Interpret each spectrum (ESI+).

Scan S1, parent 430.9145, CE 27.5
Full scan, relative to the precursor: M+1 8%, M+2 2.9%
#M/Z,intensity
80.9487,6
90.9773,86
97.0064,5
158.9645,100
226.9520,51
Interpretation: Likely salt cluster ion: C6H6O12Na7+. Estimated probability 0.84. tR 6.8 min.

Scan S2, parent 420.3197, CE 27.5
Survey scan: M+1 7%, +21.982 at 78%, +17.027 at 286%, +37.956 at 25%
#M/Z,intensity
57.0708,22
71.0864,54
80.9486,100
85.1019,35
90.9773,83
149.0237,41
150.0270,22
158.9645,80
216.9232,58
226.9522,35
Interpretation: The ion is C26H43O4+. The selected precursor is its M+1 isotope peak. tR 6.8 min.

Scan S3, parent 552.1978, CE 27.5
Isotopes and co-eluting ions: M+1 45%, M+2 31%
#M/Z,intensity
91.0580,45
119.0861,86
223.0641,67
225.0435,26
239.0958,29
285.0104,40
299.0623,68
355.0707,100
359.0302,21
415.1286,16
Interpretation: Reads as siloxane background ion. Estimated probability 0.95. tR 6.8 min.

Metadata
Organism or sample type: Homo sapiens
Instrument: Thermo Q Exactive Orbitrap
Treatment: adipogenic differentiation cocktail
Strain: TERT-hWA
Time: day 6
Extract: hexane phase
Material: Adipocyte spheroids
Method: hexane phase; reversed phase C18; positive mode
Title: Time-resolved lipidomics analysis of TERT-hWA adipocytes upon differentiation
